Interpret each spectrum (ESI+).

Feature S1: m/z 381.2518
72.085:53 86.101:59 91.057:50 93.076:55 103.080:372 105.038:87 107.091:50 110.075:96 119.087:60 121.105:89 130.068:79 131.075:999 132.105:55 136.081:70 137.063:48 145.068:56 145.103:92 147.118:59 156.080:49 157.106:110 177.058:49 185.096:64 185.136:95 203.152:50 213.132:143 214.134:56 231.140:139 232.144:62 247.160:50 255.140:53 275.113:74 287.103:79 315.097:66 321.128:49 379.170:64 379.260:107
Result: Best ion formula, uncertain: C18H37O8+. Another ion of the same compound would help confirm this. Much of the strong signal is not assigned to this ion. tR 4.5 min.

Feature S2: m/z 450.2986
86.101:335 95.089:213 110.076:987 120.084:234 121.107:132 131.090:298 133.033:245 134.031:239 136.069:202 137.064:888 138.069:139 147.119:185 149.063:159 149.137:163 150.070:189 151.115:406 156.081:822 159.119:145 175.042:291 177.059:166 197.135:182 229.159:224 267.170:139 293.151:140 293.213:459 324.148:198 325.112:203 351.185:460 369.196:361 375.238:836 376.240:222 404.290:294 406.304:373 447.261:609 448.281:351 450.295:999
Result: Best ion formula, uncertain: C24H40N3O5+. A better scan would help confirm this. Much of the strong signal is not assigned to this ion. tR 4.5 min.

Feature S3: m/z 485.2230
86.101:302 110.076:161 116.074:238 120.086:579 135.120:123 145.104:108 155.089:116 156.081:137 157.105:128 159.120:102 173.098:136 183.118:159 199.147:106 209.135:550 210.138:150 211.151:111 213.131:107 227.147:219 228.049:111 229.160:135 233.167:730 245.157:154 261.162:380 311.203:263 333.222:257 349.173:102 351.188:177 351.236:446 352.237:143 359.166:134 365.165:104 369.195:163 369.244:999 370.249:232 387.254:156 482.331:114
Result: Composition C24H37O8S+; not identified further. A better scan would help confirm this. tR 4.6 min.

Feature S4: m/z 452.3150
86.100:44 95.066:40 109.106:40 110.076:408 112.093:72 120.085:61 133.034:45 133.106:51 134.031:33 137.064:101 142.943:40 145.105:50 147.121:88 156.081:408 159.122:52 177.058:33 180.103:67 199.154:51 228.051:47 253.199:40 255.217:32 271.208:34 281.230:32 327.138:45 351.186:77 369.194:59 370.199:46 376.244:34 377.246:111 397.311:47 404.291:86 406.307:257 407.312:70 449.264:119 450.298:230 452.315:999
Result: Best ion formula, uncertain: C24H42N3O5+. tR 4.6 min.

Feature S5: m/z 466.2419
86.100:258 95.091:85 109.108:63 110.076:61 112.080:95 120.084:85[C5H14NS+] 121.105:60 124.116:159 126.131:56 136.066:135 139.055:64 145.107:59[C8H17S+] 147.119:76[C11H15+] 160.082:111 165.061:64 166.092:124 169.138:229 172.119:72 175.152:56 181.138:485 192.107:65[C8H18NO2S+] 209.130:90[C11H17N2O2+] 225.163:999[C17H21+] 226.167:141 229.137:77 253.157:171 273.164:197 279.173:216 280.179:55 317.192:71 344.154:99 345.147:261 351.182:59 463.259:78 464.277:133 464.315:84
Result: Best ion formula, uncertain: C23H36N3O5S+. A better scan would help confirm this. Estimated probability 0.55. tR 4.6 min.

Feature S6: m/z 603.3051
70.071:109 86.100:119 116.075:206 120.085:159 137.064:37 159.097:41 180.104:235[C10H14NO2+] 182.082:56[C9H12NO3+] 199.184:198 200.095:209 227.106:144 227.178:254[C12H23N2O2+] 228.090:128[C10H14NO5+] 229.159:108[C16H21O+] 233.167:62[C14H21N2O+] 251.142:91[C13H19N2O3+] 261.165:39 263.141:828[C14H19N2O3+] 264.146:82 267.176:65[C19H23O+] 269.154:85[C18H21O2+] 295.167:119[C15H23N2O4+] 301.154:49 303.172:147[C17H23N2O3+] 311.163:59 313.178:999[C15H25N2O5+] 314.181:188 315.180:39 323.168:88[C21H23O3+] 341.172:370[C16H25N2O6+] 342.178:60 376.226:43[C20H30N3O4+] 488.239:76[C25H34N3O7+] 543.220:70 587.258:41 589.267:95
Result: Best ion formula, uncertain: C30H43N4O9+. Estimated probability 0.53. tR 4.6 min.

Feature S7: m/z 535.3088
85.033:61 107.088:24 120.088:39 121.105:41 126.026:148 133.105:43[C7H17S+] 137.099:25 144.107:66 147.121:59[C8H19S+] 148.006:65[C4H6NO3S+] 162.116:35 180.106:23[C7H18NO2S+] 203.182:29 213.167:39 231.177:31 249.188:179 333.200:30 337.254:37 351.218:39[C20H31O5+] 356.189:22[C18H30NO4S+] 374.199:34[C18H32NO5S+] 409.307:79[C23H41N2O4+] 410.291:414[C23H40NO5+] 411.294:113 462.271:109 463.291:185 464.289:46 476.228:22 480.280:23 483.263:23 484.251:37 502.257:26 533.253:30 533.310:82 533.346:95 535.307:999[precursor]
Result: Best ion formula, uncertain: C25H47N2O8S+. Estimated probability 0.64. tR 4.7 min.
Chance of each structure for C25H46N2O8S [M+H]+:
  C[N+](C)(C)CC(CC(=O)[O-])OC(=O)CCCCCCCC=CCCCCCC(=O)NCCS(=O)(=O)O (in silico) (0.22)
  none of these (0.78)

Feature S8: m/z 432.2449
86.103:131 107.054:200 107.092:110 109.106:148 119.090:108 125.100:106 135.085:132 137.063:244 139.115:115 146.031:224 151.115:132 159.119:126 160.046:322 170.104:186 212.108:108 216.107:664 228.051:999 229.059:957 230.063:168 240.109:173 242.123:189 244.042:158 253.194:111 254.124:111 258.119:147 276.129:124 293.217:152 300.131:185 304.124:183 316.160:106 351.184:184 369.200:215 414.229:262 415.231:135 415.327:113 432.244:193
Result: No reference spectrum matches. No formula scored well. tR 4.7 min.

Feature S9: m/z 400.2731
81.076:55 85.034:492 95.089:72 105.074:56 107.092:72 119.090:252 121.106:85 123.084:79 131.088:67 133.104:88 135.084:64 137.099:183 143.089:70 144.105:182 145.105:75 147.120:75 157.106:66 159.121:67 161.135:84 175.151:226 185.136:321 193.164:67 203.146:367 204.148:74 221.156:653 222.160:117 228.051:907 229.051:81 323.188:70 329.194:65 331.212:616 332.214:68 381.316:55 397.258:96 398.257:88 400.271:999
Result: Composition C21H38NO6+; not identified further. Much of the strong signal is not assigned to this ion. tR 4.7 min.

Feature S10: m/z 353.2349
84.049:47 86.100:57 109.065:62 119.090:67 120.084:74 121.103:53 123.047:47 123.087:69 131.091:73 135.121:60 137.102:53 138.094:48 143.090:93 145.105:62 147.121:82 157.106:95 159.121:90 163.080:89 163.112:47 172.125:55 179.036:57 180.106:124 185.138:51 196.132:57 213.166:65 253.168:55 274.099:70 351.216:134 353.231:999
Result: Best ion formula, uncertain: C20H33O5+. tR 4.7 min.

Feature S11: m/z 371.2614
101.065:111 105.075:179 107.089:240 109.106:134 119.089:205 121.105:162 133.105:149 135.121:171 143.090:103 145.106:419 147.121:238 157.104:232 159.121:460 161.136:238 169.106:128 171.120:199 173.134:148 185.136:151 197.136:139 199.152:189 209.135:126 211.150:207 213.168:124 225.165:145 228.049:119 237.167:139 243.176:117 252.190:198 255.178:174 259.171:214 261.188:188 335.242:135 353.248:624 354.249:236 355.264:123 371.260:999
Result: Composition C24H35O3+; not identified further. A better scan would help confirm this. Much of the strong signal is not assigned to this ion. tR 4.7 min.

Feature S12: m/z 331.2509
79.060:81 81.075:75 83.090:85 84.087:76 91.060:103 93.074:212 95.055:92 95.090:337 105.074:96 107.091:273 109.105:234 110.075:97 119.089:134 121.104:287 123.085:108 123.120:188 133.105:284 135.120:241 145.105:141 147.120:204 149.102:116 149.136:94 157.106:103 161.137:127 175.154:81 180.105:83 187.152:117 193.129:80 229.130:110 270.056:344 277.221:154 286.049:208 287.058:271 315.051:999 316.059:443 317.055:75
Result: Best ion formula, uncertain: C18H35O5+. A better scan would help confirm this. Much of the strong signal is not assigned to this ion. tR 4.8 min.

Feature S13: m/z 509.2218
86.101:59 107.088:34 120.083:57 121.104:56 125.099:40 130.090:35 133.106:45[C7H17S+] 135.120:52 137.064:38 145.104:51[C8H17S+] 147.121:42[C8H19S+] 149.134:46[C11H17+] 165.095:46[C7H17O2S+] 173.136:35 180.107:113 184.078:329 211.153:40[C13H23S+] 337.257:33 355.267:233 356.269:108 371.264:46 373.270:82[C22H38NaO3+] 374.274:45 393.236:36 397.311:47 411.253:999[C24H36NaO4+] 412.255:224 413.268:609[C24H38NaO4+] 414.274:135 429.261:244[C24H38NaO5+] 430.266:86 431.275:63 506.266:37 506.314:61 507.285:67 507.328:146
Result: C24H38NaO8S+; most likely C24H38O8S as [M+Na]+. No structure assigned. A better scan would help confirm this. Estimated probability 0.88. tR 4.8 min.
Chance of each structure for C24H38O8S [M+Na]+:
  CC(CCC(=O)O)C1CCC2C3C(O)CC4CC(OS(=O)(=O)O)CCC4(C)C3CC(=O)C12C (in silico) (0.10)
  CC(CCC(=O)O)C1CCC2C3C(OS(=O)(=O)O)CC4CC(=O)CCC4(C)C3CC(O)C12C (0.10)
  none of these (0.80)

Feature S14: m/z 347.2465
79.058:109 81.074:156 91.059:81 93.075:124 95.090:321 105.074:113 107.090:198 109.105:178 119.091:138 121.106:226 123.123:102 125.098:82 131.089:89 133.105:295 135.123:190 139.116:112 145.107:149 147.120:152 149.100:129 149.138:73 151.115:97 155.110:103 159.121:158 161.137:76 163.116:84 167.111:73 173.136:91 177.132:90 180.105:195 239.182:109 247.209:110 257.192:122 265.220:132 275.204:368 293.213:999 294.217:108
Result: Composition C18H35O6+; not identified further. A better scan would help confirm this. Much of the strong signal is not assigned to this ion. tR 4.8 min.

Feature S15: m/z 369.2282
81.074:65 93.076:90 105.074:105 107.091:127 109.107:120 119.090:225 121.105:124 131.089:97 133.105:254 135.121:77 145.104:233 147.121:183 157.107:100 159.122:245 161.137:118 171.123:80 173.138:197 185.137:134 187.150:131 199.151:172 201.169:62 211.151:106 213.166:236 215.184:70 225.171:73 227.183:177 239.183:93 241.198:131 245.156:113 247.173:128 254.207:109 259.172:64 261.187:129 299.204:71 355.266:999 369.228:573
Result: Best ion formula, uncertain: C18H34NaO6+. Another ion of the same compound would help confirm this. Much of the strong signal is not assigned to this ion. tR 4.8 min.

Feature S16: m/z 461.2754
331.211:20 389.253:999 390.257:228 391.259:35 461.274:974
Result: C21H42NaO9+; most likely C21H42O9 as [M+Na]+. No structure assigned. Estimated probability 0.78. tR 4.9 min.
Chance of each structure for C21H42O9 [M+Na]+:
  CC(O)COC(C)COC(C)COC(C)COC(C)COC(C)COCCC(=O)O (0.24)
  CC(O)COC(C)COC(C)COC(C)COC(C)COC(C)COC(C)C(=O)O (in silico) (0.11)
  none of these (0.65)

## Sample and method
Species: Mus musculus
Instrument: impact
Sample: latitude and longitude as deposited: 32.84 N, 117.26 W; treatment: uninfected control; infection phase: post; health: healthy; material: feces; time: day 64 post-infection; method: LC-MS C18 positive ESI, maXis Impact; extract: 50% methanol
Tags: Chagas, fecal, Trypanosoma cruzi
